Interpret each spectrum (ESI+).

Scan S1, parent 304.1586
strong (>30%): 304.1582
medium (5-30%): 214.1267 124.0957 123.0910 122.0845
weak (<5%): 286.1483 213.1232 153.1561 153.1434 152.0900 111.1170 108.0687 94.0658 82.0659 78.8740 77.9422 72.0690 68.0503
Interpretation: Neutral losses: C6H12O6 to 124.0957. Fragments with one fitting formula: 123.0910 C7H11N2+, 111.1170 C8H15+, 94.0658 C6H8N+, 82.0659 C5H8N+, 68.0503 C4H6N+. No formula scored well. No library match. Observed at 18.5 min.

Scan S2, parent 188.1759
strong (>30%): 188.1760 [precursor] 171.1494 [C9H19N2O+] 100.0762 [C5H10NO+] 72.0816 [C4H10N+]
medium (5-30%): 117.1025 [C5H13N2O+]
weak (<5%): 79.0775
Interpretation: [M+H]+ of C9H21N3O; probably N8-Acetylspermidine, CC(=O)NCCCCNCCCN or a near isomer. Class: Carboximidic acids and derivatives. Observed at 23.9 min.
Ranked candidates for C9H21N3O [M+H]+: N1-Acetylspermidine, CC(=O)NCCCNCCCCN (30%); N8-Acetylspermidine, CC(=O)NCCCCNCCCN (6%); none of these (64%)

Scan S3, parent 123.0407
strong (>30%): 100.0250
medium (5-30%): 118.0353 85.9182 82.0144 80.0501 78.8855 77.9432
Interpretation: Probably not a sample metabolite as such: magnesium adduct ion, MgC4H7N2O+. Observed at 24.2 min.

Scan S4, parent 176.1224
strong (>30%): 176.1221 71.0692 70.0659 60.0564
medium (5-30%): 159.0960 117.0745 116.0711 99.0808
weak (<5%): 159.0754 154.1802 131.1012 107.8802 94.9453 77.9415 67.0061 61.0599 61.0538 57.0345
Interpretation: Neutral losses: NH3 to 159.0960. Fragments with one fitting formula: 70.0659 C4H8N+. Often a marker: 70.0659 (proline immonium); isomers are possible. No formula scored well. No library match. Observed at 20.2 min.

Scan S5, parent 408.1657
strong (>30%): 373.1281 [C20H21O7+] 355.1175 [C20H19O6+]
medium (5-30%): 408.1645 [precursor] 391.1387 [C20H23O8+] 313.1071 [C18H17O5+] 281.0804 [C17H13O4+] 213.0549 [C13H9O3+] 211.0759 [C14H11O2+]
weak (<5%): 271.0967 [C16H15O4+] 253.0858 239.0707 228.0786 210.0674 196.0516 183.0802 168.0571
Interpretation: Ion C20H26NO8+, likely [M+NH4]+ of C20H22O8; structure open. Observed at 12.8 min.
Ranked candidates for C20H22O8 [M+NH4]+: COc1cc(CCC(=O)O)cc(-c2cc(CCC(=O)O)cc(OC)c2O)c1O (45%); COc1ccc(-c2c(C(=O)O)cc(OC)c(OC)c2OC)c(CCC(=O)O)c1 (5%); none of these (50%)

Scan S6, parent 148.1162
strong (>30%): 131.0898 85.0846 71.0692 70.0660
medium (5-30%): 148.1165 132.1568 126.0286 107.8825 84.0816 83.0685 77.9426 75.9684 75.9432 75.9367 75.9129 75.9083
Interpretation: Composition C6H15N2O2+; not identified further. The selected precursor is its M+1 isotope peak. Observed at 19.0 min.

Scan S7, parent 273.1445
strong (>30%): 273.1444 [precursor]
medium (5-30%): 213.1234 [C10H17N2O3+] 183.1127 [C9H15N2O2+] 123.0919 [C7H11N2+] 122.0841 [C7H10N2+•]
weak (<5%): 165.1019 [C9H13N2O+] 135.0923 [C8H11N2+] 121.0764 [C7H9N2+] 109.0765 [C6H9N2+] 108.0681 107.8749 94.0658 [C6H8N+] 82.0659 [C5H8N+] 80.0502 [C5H6N+] 77.9381 75.8995 70.0660 [C4H8N+] 68.0503 [C4H6N+]
Interpretation: Tentative composition C12H21N2O5+. Observed at 17.9 min.

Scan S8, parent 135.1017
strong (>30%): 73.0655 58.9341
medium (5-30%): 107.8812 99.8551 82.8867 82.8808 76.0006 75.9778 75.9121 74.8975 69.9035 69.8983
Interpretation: Ion C6H15O3+, likely [M+H]+ of C6H14O3; structure open. Much of the strong signal is not assigned to this ion. Observed at 18.0 min.

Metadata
Sample origin: Homo sapiens
Instrument: Thermo Q Exactive HF hybrid Orbitrap
Preparation in this study: Stool polar metabolite extraction at 10 mg/mL; HILIC (SeQuant ZIC-pHILIC) LC-MS/MS on Thermo Q Exactive HF with data-dependent acquisition.
This injection: clinical group: not peanut allergic (tolerant); material: feces; allergic infant: Tolerant 8 yrs; chromatography: HILIC; SeQuant ZIC-pHILIC (150 x 2.1 mm,5um)
Project: Stool global metabolite levels in peanut allergy (Part 2)
